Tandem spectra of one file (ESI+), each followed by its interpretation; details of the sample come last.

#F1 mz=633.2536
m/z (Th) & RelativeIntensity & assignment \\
84.0815 & 42 & C5H10N+ \\
85.0289 & 57 & C4H5O2+ \\
86.0967 & 95 & C5H12N+ \\
89.0603 & 54 &  \\
120.0816 & 43 & C8H10N+ \\
184.0757 & 145 & C12H10NO+ \\
262.2559 & 65 &  \\
299.1377 & 1000 & C17H19N2O3+ \\
300.1406 & 219 &  \\
301.1196 & 47 & C16H17N2O4+ \\
317.1177 & 41 & C21H17O3+ \\
427.1552 & 113 & C27H23O5+ \\
-> Tentative composition C33H37N4O9+. This spectrum alone may not be enough to confirm it. (p = 0.60). RT = 3.9 min

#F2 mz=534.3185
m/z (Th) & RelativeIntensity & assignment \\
86.0964 & 158 & C5H12N+ \\
104.1070 & 1000 & C5H14NO+ \\
105.1105 & 44 &  \\
146.9819 & 164 & C2H5NaO4P+ \\
184.0733 & 109 &  \\
351.2504 & 61 & C19H36NaO4+ \\
475.2434 & 288 & C21H41NaO8P+ (C3H9N lost) \\
476.2462 & 109 &  \\
534.3173 & 61 & precursor \\
-> Tentatively the lipid LPC 16:0;O (C24H50NO8P, [M+Na]+). (p = 0.97). RT = 4.1 min

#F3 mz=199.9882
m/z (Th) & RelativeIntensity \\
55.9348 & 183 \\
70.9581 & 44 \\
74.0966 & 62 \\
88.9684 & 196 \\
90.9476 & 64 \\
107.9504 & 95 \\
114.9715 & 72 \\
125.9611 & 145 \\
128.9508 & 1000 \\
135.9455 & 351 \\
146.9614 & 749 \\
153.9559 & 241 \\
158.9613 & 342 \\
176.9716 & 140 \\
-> Likely inorganic or metal-containing ion. (p = 0.80). RT = 4.1 min

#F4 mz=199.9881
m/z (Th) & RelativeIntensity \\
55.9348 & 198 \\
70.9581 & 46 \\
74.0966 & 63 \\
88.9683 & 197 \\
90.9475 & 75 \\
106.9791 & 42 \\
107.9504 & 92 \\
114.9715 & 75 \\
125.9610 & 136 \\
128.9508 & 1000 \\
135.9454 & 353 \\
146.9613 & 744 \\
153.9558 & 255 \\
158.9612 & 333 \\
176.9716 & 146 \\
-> Likely inorganic or metal-containing ion. (p = 0.80). RT = 3.9 min

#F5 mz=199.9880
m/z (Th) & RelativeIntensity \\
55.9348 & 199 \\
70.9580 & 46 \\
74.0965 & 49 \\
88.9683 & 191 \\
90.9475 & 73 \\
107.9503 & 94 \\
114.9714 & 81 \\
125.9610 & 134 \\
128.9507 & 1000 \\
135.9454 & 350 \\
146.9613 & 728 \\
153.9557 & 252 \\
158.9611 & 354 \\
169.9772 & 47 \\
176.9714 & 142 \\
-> Likely inorganic or metal-containing ion. (p = 0.80). RT = 4.3 min

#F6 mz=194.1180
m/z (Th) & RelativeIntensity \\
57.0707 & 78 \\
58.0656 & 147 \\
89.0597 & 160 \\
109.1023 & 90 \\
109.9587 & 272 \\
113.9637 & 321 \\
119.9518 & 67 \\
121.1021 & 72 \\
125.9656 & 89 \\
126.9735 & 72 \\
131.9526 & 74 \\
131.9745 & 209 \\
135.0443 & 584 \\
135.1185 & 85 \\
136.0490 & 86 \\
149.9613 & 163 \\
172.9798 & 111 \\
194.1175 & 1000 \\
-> Tentative composition C11H16NO2+. RT = 4.1 min

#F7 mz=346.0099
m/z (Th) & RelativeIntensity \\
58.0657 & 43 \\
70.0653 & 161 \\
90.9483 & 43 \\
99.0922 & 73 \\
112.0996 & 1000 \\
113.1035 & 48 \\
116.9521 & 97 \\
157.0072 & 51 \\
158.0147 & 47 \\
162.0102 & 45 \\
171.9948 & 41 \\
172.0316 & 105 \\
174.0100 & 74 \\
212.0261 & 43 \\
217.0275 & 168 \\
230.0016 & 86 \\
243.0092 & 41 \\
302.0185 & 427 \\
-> Neutral losses: CO2 to 302.0185. Fragments with one fitting formula: 99.0922 C5H11N2+, 70.0653 C4H8N+. Often a marker: 70.0653 (proline immonium); isomers are possible. RT = 4.1 min

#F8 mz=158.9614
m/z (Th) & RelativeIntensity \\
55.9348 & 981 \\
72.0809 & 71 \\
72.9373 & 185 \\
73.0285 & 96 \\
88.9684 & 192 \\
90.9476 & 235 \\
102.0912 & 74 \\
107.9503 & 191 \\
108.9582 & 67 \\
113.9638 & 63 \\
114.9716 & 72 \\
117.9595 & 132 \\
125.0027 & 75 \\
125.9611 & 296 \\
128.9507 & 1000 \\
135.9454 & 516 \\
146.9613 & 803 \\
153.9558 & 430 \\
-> Likely inorganic or metal-containing ion. (p = 0.80). RT = 3.9 min

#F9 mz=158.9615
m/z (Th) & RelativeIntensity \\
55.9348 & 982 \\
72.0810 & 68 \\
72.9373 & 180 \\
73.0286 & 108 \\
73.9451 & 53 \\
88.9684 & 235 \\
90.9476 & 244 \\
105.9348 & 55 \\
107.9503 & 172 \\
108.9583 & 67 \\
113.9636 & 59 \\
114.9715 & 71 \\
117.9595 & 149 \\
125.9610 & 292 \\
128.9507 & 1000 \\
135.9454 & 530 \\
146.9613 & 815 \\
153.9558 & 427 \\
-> Likely inorganic or metal-containing ion. (p = 0.80). RT = 4.3 min

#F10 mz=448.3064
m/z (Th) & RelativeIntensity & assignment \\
57.0340 & 110 & C3H5O+ \\
131.0704 & 1000 & C6H11O3+ \\
133.0667 & 88 &  \\
135.0805 & 493 & C9H11O+ \\
145.1012 & 158 & C11H13+ \\
149.1348 & 56 &  \\
173.0962 & 228 & C12H13O+ \\
209.1172 & 720 & C12H17O3+ \\
265.1468 & 94 &  \\
271.2089 & 65 &  \\
289.2203 & 70 &  \\
309.2567 & 336 & C23H33+ \\
310.2609 & 97 &  \\
337.2575 & 80 &  \\
355.2632 & 149 & C24H35O2+ (C2H7NO3 lost) \\
356.2732 & 57 &  \\
430.3047 & 71 &  \\
448.3037 & 101 & precursor \\
-> Tentative composition C26H42NO5+. (p = 0.70). RT = 4.1 min

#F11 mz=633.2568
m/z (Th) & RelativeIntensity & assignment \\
104.1080 & 109 & C5H14NO+ \\
184.0746 & 57 &  \\
187.0885 & 64 &  \\
205.0993 & 44 &  \\
255.1169 & 222 & C20H15+ \\
271.1476 & 108 & C21H19+ \\
283.1112 & 102 & C21H15O+ \\
284.1187 & 41 & C19H14N3+ \\
285.1246 & 42 & C16H17N2O3+ \\
299.1070 & 57 &  \\
299.1382 & 1000 & C17H19N2O3+ \\
300.1407 & 229 &  \\
301.1170 & 148 & C16H17N2O4+ \\
315.1380 & 101 &  \\
427.1556 & 76 & C27H23O5+ \\
429.1728 & 73 &  \\
-> Tentative composition C33H37N4O9+. (p = 0.66). RT = 4.1 min

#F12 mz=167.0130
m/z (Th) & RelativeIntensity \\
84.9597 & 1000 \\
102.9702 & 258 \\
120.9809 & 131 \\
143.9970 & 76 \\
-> Likely inorganic or metal-containing ion. (p = 0.80). RT = 4.2 min

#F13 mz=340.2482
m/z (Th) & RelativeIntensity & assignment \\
60.0816 & 182 & C3H10N+ \\
66.0392 & 40 &  \\
81.0705 & 91 & C6H9+ \\
83.0863 & 48 & C6H11+ \\
85.0284 & 1000 & C4H5O2+ \\
91.0549 & 43 & C7H7+ \\
95.0859 & 134 & C7H11+ \\
109.1022 & 47 &  \\
123.0817 & 59 &  \\
137.1347 & 47 &  \\
161.1340 & 76 &  \\
179.1443 & 42 &  \\
-> Probably CAR 12:2, C19H33NO4, as [M+H]+. (p = 0.79). RT = 3.8 min

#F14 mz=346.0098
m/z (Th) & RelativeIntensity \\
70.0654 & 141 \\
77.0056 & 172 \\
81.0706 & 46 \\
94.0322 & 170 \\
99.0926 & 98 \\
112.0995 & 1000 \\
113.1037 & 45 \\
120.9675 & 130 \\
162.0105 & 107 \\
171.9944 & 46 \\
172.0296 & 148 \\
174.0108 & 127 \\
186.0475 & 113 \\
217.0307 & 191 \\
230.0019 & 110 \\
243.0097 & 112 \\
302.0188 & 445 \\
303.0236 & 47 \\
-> Probably not a sample metabolite as such: iron adduct ion, FeC10H14N2O8+. A better scan would help confirm this. (p = 0.68). RT = 4.2 min

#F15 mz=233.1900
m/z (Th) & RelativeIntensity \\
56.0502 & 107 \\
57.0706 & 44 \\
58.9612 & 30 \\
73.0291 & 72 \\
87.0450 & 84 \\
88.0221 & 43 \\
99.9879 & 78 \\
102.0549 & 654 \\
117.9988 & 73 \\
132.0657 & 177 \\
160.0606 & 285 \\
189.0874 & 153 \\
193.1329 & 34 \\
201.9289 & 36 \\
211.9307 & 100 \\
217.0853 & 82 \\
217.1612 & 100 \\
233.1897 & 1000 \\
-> Fragments with one fitting formula: 57.0706 C4H9+. RT = 4.3 min

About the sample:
Species: Homo sapiens
Instrument: Q Exactive
Study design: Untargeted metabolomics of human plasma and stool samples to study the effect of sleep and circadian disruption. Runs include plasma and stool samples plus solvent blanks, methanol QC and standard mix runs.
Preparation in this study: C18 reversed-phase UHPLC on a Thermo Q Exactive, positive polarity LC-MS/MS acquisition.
Method: C18 RP-UHPLC, positive mode, Q Exactive
Material: blood plasma
Dataset: ONR HumanStudy
